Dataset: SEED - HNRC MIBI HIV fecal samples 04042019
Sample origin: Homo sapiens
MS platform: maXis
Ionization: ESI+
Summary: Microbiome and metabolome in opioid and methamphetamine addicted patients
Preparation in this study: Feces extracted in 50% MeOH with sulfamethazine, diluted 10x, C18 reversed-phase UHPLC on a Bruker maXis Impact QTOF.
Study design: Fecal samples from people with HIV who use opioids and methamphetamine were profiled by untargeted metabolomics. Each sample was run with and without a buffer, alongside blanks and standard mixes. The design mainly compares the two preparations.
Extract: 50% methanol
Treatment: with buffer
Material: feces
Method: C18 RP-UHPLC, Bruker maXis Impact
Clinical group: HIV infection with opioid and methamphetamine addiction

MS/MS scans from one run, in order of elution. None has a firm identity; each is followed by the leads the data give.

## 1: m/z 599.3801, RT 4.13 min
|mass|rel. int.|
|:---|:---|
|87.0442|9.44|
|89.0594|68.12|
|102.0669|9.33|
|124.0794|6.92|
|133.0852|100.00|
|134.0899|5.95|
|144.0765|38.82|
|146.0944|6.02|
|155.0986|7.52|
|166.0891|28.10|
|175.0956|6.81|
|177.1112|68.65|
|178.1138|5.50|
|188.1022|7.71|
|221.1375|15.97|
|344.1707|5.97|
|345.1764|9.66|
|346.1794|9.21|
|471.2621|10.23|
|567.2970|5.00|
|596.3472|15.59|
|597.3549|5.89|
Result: By mass alone: 144.0765 C5H10N3O2+, 89.0594 C4H9O2+, 87.0442 C4H7O2+. Commonly read as 89.0594 (polyethylene glycol unit), though other structures fit. No formula scored well. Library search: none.

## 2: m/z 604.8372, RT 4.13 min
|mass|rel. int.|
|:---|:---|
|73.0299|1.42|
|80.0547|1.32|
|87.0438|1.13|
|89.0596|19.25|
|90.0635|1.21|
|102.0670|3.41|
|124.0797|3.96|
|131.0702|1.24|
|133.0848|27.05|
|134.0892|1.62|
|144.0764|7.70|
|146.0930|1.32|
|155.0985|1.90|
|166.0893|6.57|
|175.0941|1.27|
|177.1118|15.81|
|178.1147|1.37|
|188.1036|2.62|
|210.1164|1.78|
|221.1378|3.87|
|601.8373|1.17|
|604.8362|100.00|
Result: By mass alone: 144.0764 C5H10N3O2+, 89.0596 C4H9O2+. Commonly read as 89.0596 (polyethylene glycol unit), though other structures fit. No formula scored well. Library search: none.

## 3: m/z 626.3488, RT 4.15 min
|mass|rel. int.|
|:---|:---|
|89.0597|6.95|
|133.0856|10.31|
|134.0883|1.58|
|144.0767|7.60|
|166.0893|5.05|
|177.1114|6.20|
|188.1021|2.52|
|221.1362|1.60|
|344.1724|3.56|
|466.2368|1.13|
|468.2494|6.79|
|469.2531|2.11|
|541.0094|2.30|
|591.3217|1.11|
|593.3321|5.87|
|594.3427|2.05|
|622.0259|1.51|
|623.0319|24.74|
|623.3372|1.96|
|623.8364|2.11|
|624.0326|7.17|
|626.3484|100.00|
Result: By mass alone: 133.0856 C6H13O3+, 89.0597 C4H9O2+. Commonly read as 133.0856 (polyethylene glycol unit), 89.0597 (polyethylene glycol unit), though other structures fit. No formula scored well. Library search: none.

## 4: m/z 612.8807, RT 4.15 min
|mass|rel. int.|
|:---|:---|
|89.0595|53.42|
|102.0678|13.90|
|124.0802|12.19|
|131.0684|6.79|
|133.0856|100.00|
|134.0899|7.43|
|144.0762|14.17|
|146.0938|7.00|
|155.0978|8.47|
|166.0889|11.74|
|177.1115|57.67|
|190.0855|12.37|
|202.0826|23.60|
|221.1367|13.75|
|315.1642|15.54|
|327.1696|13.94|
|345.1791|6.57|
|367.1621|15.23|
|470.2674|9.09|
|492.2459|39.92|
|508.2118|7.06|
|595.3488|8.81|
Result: By mass alone: 144.0762 C5H10N3O2+, 133.0856 C6H13O3+, 89.0595 C4H9O2+. Commonly read as 133.0856 (polyethylene glycol unit), 89.0595 (polyethylene glycol unit), though other structures fit. No formula scored well. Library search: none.

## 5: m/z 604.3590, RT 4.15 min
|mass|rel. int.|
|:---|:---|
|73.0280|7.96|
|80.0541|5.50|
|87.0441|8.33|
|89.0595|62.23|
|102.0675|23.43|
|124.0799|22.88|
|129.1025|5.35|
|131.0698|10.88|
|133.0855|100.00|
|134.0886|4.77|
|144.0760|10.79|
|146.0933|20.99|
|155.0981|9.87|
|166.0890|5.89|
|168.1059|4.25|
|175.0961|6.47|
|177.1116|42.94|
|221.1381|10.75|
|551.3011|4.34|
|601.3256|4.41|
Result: By mass alone: 144.0760 C5H10N3O2+, 133.0855 C6H13O3+, 131.0698 C6H11O3+, 129.1025 C6H13N2O+, 89.0595 C4H9O2+, 87.0441 C4H7O2+, 73.0280 C3H5O2+. Commonly read as 133.0855 (polyethylene glycol unit), 89.0595 (polyethylene glycol unit), though other structures fit. No formula scored well. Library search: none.

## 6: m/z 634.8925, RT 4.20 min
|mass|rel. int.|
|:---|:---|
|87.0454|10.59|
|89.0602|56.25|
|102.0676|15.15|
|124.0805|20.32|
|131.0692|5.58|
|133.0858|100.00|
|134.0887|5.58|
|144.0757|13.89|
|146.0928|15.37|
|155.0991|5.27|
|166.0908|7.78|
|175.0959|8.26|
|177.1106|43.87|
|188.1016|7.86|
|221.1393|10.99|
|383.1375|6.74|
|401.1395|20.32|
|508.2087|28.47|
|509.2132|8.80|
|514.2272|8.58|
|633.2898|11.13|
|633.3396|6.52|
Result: By mass alone: 144.0757 C5H10N3O2+, 133.0858 C6H13O3+, 89.0602 C4H9O2+. Commonly read as 133.0858 (polyethylene glycol unit), 89.0602 (polyethylene glycol unit), though other structures fit. No formula scored well. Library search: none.

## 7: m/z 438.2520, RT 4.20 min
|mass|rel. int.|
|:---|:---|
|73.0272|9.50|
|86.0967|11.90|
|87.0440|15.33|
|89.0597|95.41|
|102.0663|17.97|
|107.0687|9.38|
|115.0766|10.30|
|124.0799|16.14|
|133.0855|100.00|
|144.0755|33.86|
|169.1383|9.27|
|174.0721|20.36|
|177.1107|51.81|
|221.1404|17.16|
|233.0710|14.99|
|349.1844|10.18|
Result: By mass alone: 133.0855 C6H13O3+, 89.0597 C4H9O2+, 87.0440 C4H7O2+, 86.0967 C5H12N+. Commonly read as 133.0855 (polyethylene glycol unit), 89.0597 (polyethylene glycol unit), though other structures fit. No formula scored well. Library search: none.

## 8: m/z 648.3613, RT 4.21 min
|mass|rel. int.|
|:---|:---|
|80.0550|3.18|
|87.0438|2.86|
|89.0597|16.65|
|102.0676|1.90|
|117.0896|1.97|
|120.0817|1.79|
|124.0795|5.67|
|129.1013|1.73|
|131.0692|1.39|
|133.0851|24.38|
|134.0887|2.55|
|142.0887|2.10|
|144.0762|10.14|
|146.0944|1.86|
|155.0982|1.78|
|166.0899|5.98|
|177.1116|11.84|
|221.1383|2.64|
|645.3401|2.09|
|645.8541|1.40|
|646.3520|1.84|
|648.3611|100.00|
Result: By mass alone: 144.0762 C5H10N3O2+, 89.0597 C4H9O2+, 87.0438 C4H7O2+. Commonly read as 89.0597 (polyethylene glycol unit), though other structures fit. No formula scored well. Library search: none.

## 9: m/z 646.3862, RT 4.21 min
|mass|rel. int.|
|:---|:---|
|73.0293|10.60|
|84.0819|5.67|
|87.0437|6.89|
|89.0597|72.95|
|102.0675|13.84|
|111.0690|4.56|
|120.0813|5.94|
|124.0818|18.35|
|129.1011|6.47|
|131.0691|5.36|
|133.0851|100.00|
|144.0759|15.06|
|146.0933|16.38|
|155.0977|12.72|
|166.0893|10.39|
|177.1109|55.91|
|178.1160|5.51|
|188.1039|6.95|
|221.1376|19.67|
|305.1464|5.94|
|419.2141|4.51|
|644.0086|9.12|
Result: By mass alone: 144.0759 C5H10N3O2+, 89.0597 C4H9O2+, 87.0437 C4H7O2+. Commonly read as 89.0597 (polyethylene glycol unit), though other structures fit. No formula scored well. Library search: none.

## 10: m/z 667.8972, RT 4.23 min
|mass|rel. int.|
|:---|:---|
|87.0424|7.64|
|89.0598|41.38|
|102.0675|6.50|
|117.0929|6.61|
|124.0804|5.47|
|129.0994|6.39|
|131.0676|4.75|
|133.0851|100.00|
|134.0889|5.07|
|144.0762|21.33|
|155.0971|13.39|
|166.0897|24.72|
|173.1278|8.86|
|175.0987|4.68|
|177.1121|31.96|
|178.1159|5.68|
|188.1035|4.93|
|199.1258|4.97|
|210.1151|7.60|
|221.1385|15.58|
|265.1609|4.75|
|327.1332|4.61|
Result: By mass alone: 173.1278 C8H17N2O2+, 144.0762 C5H10N3O2+, 89.0598 C4H9O2+. Commonly read as 89.0598 (polyethylene glycol unit), though other structures fit. No formula scored well. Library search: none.

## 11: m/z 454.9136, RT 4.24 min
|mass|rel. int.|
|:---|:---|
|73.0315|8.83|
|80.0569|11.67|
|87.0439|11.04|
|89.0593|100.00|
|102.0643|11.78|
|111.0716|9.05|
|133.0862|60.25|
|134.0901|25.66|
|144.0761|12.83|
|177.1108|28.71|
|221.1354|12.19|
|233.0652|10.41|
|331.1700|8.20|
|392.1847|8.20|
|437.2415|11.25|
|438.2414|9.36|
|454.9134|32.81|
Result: By mass alone: 144.0761 C5H10N3O2+, 133.0862 C6H13O3+, 89.0593 C4H9O2+, 87.0439 C4H7O2+. Commonly read as 133.0862 (polyethylene glycol unit), 89.0593 (polyethylene glycol unit), though other structures fit. No formula scored well. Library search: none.

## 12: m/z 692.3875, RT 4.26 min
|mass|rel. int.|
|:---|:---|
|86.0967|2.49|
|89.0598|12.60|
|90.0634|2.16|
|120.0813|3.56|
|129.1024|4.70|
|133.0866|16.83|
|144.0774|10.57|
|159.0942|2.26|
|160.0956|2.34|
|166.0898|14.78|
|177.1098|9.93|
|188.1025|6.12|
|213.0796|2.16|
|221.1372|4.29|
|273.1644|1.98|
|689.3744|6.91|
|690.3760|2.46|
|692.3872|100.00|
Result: By mass alone: 129.1024 C6H13N2O+, 89.0598 C4H9O2+, 86.0967 C5H12N+. Commonly read as 89.0598 (polyethylene glycol unit), though other structures fit. No formula scored well. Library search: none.

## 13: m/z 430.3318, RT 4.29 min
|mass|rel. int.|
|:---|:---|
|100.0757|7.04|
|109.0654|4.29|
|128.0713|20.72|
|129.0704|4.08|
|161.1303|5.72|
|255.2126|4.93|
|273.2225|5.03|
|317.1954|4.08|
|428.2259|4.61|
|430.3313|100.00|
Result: Composition C27H44NO3+; not identified further. A better scan would help confirm this.

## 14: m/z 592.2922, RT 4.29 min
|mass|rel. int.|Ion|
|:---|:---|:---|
|120.9554|18.07||
|255.2084|35.77||
|299.1759|42.09||
|300.1839|18.97||
|344.1739|6.32|C13H30NO7S+|
|345.1777|9.46||
|375.1617|14.88|C21H27O4S+|
|412.3236|8.39||
|416.2922|6.91||
|423.2512|8.29||
|434.2990|8.07||
|466.2334|13.76|C23H39NaO6S+•|
|470.2697|22.42||
|485.2351|29.22|C28H37O5S+|
|486.2318|9.19||
|514.2579|27.51|C27H41NNaO5S+ loss of C2H6O3|
|532.2712|100.00|C29H42NO6S+ loss of H5NaO2|
|533.2749|31.40||
|534.2633|11.53|C29H42O7S+•|
|574.2815|10.94|C29H45NNaO7S+ loss of H2O|
|575.2910|6.43||
|592.2893|52.64|C29H47NNaO8S+ precursor|
Result: Ion C29H47NNaO8S+, likely [M+Na]+ of C29H47NO8S; structure open. A better scan would help confirm this. (p = 0.78)

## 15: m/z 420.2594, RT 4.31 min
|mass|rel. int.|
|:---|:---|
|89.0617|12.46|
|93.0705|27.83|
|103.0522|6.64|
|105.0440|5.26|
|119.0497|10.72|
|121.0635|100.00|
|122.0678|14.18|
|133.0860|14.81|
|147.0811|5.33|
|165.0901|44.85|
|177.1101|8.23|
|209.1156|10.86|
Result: By mass alone: 133.0860 C6H13O3+, 105.0440 C6H5N2+. No formula scored well. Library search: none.

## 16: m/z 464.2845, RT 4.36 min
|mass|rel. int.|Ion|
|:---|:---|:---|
|89.0611|10.55||
|93.0696|11.94|C7H9+|
|103.0568|4.75||
|121.0639|100.00|C8H9O+|
|122.0667|6.61||
|133.0846|27.15|C6H13O3+|
|147.0792|11.79|C10H11O+|
|165.0906|40.36|C10H13O2+|
|166.0946|7.51||
|177.1109|5.71|C8H17O4+|
|209.1163|10.17|C12H17O3+|
Result: [M+NH4]+ of C22H38O9; best candidate, uncertain: OCCOCCOCCOCCOCCOCCOCCOCCOc1ccccc1. Likely class: Phenol ethers. (p = 0.66).
Structure candidates for C22H38O9 [M+NH4]+, most likely first: OCCOCCOCCOCCOCCOCCOCCOCCOc1ccccc1 0.66; none of these 0.34

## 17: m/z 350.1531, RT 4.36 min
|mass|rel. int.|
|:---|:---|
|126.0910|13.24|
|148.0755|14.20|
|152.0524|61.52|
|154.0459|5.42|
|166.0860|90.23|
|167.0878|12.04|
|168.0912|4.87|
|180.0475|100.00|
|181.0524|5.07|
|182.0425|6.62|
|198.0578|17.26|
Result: Candidate ion formulas, none certain: C17H24N3O3S+ (83% of fragment height). If right, neutral C17H23N3O3S, [M+H]+. Under C17H24N3O3S+: main product ions: 198.0578 C9H12NO2S+, 180.0475 C9H10NOS+, 166.0860 C9H12NO2+, 152.0524 C8H10NS+, 148.0755 C9H10NO+, 126.0910 C7H12NO+. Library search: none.

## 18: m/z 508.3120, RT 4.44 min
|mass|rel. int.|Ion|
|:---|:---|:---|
|89.0599|11.29|C4H9O2+ (*CCOCCO)|
|93.0692|5.00|C7H9+|
|121.0643|100.00|C8H9O+ (*CCOc1ccccc1)|
|122.0684|11.44||
|133.0854|20.21|C6H13O3+ (*CCOCCOCCO)|
|147.0789|9.08||
|165.0902|39.84|C10H13O2+ (*CCOCCOc1ccccc1)|
|166.0950|6.07||
|177.1115|6.09|C8H17O4+ (*CCOCCOCCOCCO)|
|209.1161|18.27|C12H17O3+ (*CCOCCOCCOc1ccccc1)|
Result: Likely OCCOCCOCCOCCOCCOCCOCCOCCOCCOc1ccccc1 (C24H42O10, [M+NH4]+). Likely class: Phenol ethers. (p = 0.75).
Structure candidates for C24H42O10 [M+NH4]+, most likely first: OCCOCCOCCOCCOCCOCCOCCOCCOCCOc1ccccc1 0.75; none of these 0.25

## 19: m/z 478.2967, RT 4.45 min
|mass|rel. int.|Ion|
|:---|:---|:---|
|380.3310|100.00|C27H42N+ loss of H2O4S|
|381.3355|34.62||
|398.3415|34.55|C27H44NO+ loss of SO3|
|399.3459|9.29||
|478.2970|35.33|C27H44NO4S+ precursor|
Result: Tentative composition C27H44NO4S+. Likely class: Steroids and steroid derivatives. (p = 0.63)

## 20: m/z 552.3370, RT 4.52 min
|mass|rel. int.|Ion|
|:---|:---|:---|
|89.0607|13.54||
|93.0704|7.56|C7H9+|
|121.0643|100.00|C8H9O+|
|122.0660|10.46||
|131.0706|4.80|C6H11O3+|
|133.0856|34.23|C6H13O3+|
|135.0809|4.84|C9H11O+|
|147.0796|8.24|C10H11O+|
|165.0915|41.11|C10H13O2+|
|166.0930|8.33||
|177.1108|10.23|C8H17O4+|
|209.1180|17.38||
|301.1897|9.96||
|424.2531|9.10|C19H38NO9+|
|425.2677|5.80||
|535.3088|6.48|C26H47O11+ loss of NH3|
|549.3475|6.97||
|550.3460|4.30||
Result: [M+NH4]+ of C26H46O11; best candidate, uncertain: OCCOCCOCCOCCOCCOCCOCCOCCOCCOCCOc1ccccc1. A better scan would help confirm this. (p = 0.67).
Structure candidates for C26H46O11 [M+NH4]+, most likely first: OCCOCCOCCOCCOCCOCCOCCOCCOCCOCCOc1ccccc1 0.67; none of these 0.33

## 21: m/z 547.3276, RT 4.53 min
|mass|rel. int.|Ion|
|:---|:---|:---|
|89.0596|5.95||
|121.0637|15.31|C8H9O+|
|133.0849|6.92||
|165.0893|5.73||
|299.1747|78.27|C18H23N2O2+|
|300.1807|42.19||
|301.1532|4.11|C17H21N2O3+|
|301.1896|51.76|C18H25N2O2+|
|302.1947|10.22||
|422.2405|6.54||
|423.2503|10.11||
|424.2585|100.00|C25H34N3O3+|
|425.2608|18.93||
|426.2755|47.53||
|427.2735|14.17|C29H35N2O+|
|547.3314|20.45|C32H43N4O4+ precursor|
Result: Ion C32H43N4O4+, likely [M+H]+ of C32H42N4O4; structure open. Likely class: Tetrapyrroles and derivatives. (p = 0.73)

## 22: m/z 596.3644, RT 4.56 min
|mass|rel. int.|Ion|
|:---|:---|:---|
|89.0605|19.18||
|91.0554|4.06||
|93.0702|6.14|C7H9+|
|103.0541|4.33|C8H7+|
|121.0643|100.00|C8H9O+ (*CCOc1ccccc1)|
|122.0684|6.11||
|133.0849|35.57|C6H13O3+ (*CCOCCOCCO)|
|134.0895|7.20||
|147.0798|13.76|C10H11O+|
|165.0899|50.59|C10H13O2+ (*CCOCCOc1ccccc1)|
|166.0952|4.22||
|177.1128|8.34||
|209.1163|16.76|C12H17O3+ (*CCOCCOCCOc1ccccc1)|
|221.1388|4.47||
|343.1624|4.50||
|468.2516|7.56||
|579.3309|9.22||
|593.3349|8.31||
|594.3311|6.92||
|596.3621|5.86|C28H54NO12+ precursor|
Result: Likely OCCOCCOCCOCCOCCOCCOCCOCCOCCOCCOCCOc1ccccc1 (C28H50O12, [M+NH4]+). (p = 0.71).
Structure candidates for C28H50O12 [M+NH4]+, most likely first: OCCOCCOCCOCCOCCOCCOCCOCCOCCOCCOCCOc1ccccc1 0.71; none of these 0.29
